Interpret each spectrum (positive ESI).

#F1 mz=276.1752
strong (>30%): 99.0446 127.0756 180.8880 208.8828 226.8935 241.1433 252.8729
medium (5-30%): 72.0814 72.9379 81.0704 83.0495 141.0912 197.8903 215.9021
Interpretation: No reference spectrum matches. No confident formula. By mass alone: 99.0446 C5H7O2+, 81.0704 C6H9+, 72.0814 C4H10N+. Observed at 3.4 min.

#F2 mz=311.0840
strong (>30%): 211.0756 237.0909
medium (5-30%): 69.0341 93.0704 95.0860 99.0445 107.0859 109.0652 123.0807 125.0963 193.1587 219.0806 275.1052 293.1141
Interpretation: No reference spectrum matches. Candidate ion formulas, none certain: C19H16ClO2+, score 0.37; C18H16O3P+, score 0.37. By mass alone: 107.0859 C8H11+, 95.0860 C7H11+, 93.0704 C7H9+, 69.0341 C4H5O+. Observed at 3.4 min.

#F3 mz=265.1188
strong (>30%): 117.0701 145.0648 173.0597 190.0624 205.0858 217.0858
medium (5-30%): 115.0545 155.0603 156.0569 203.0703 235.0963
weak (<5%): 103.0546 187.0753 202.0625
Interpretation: Likely formula C13H16N2O4 ([M+H]+, ion C13H17N2O4+). (p = 0.76). Observed at 3.4 min.

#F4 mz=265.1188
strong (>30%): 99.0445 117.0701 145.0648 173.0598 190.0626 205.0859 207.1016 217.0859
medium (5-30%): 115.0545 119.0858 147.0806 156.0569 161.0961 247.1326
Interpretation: Tentative composition C13H17N2O4+. (p = 0.60). Observed at 3.4 min.

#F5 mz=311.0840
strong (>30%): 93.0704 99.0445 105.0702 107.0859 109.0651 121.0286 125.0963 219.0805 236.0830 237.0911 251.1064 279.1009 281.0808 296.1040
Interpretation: Likely metal adduct ion. (p = 0.52). Observed at 3.4 min.

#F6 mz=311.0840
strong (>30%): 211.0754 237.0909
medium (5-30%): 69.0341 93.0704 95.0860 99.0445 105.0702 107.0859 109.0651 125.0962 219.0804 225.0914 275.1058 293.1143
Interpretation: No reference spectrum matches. Candidate ion formulas, none certain: C19H16ClO2+, score 0.41; C18H16O3P+, score 0.36. Precursor loses HCl to 275.1058. By mass alone: 107.0859 C8H11+, 105.0702 C8H9+, 95.0860 C7H11+, 93.0704 C7H9+, 69.0341 C4H5O+. Observed at 3.4 min.

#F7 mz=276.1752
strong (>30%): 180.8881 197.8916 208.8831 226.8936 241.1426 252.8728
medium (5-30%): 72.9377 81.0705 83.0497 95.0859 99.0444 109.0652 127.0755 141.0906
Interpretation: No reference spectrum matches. No confident formula. By mass alone: 95.0859 C7H11+, 83.0497 C5H7O+, 81.0705 C6H9+. Observed at 3.4 min.

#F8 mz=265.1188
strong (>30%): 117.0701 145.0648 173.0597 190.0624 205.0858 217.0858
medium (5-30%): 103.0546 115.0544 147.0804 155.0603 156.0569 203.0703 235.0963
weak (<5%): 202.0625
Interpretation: Likely formula C13H16N2O4 ([M+H]+, ion C13H17N2O4+). (p = 0.76). Observed at 3.4 min.

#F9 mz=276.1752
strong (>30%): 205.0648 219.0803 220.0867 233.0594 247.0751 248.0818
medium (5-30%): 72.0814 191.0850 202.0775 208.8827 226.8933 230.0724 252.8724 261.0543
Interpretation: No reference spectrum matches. No confident formula. By mass alone: 72.0814 C4H10N+. Observed at 3.4 min.

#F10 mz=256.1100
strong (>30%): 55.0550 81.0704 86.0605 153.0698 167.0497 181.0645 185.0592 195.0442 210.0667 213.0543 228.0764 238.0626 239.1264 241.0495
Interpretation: Likely formula C13H18ClNO2 ([M+H]+, ion C13H19ClNO2+). A better scan would help confirm this. (p = 0.72). Observed at 3.4 min.
Ranked candidates for C13H18ClNO2 [M+H]+: hydroxybupropion, CC(NC(C)(C)CO)C(=O)c1cccc(Cl)c1 (0.10); Radafaxine, CC1NC(C)(C)COC1(O)c1cccc(Cl)c1 (0.09); something else (0.81)

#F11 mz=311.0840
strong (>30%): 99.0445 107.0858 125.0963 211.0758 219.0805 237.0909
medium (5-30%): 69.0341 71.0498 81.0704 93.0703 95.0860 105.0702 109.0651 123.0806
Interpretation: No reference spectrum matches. Candidate ion formulas, none certain: C19H16ClO2+, score 0.42; C18H16O3P+, score 0.39. By mass alone: 107.0858 C8H11+, 105.0702 C8H9+, 95.0860 C7H11+, 93.0703 C7H9+, 81.0704 C6H9+. Observed at 3.4 min.

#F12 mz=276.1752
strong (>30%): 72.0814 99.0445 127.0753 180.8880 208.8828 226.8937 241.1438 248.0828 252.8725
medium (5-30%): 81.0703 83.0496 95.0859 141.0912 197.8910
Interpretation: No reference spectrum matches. No confident formula. By mass alone: 95.0859 C7H11+, 81.0703 C6H9+, 72.0814 C4H10N+. Observed at 3.4 min.

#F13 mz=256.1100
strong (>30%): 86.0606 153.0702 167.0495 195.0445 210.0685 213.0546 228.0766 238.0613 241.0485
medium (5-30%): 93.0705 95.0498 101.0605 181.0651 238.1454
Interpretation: Likely formula C13H18ClNO2 ([M+H]+, ion C13H19ClNO2+). A better scan would help confirm this. (p = 0.70). Observed at 3.4 min.
Ranked candidates for C13H18ClNO2 [M+H]+: hydroxybupropion, CC(NC(C)(C)CO)C(=O)c1cccc(Cl)c1 (0.09); Radafaxine, CC1NC(C)(C)COC1(O)c1cccc(Cl)c1 (0.08); something else (0.83)

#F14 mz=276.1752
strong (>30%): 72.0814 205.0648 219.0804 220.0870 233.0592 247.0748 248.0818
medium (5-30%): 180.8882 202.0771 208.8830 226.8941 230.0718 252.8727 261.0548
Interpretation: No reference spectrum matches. No confident formula. By mass alone: 72.0814 C4H10N+. Observed at 3.4 min.

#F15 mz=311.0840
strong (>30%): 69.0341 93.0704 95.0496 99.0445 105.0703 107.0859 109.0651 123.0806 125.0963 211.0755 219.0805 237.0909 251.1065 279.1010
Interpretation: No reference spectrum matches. Candidate ion formulas, none certain: C18H16O3P+, score 0.44. By mass alone: 107.0859 C8H11+, 105.0703 C8H9+, 93.0704 C7H9+, 69.0341 C4H5O+. Observed at 3.4 min.

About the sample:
Source given for the study: chemicals
Acquired on: Q Exactive Plus
Time: 2880 min
Material: hydroxybupropion
Dose: 0.05 uM
Setting: Metal surface
Dataset: Swabbing Project Massive Documents data
Keywords: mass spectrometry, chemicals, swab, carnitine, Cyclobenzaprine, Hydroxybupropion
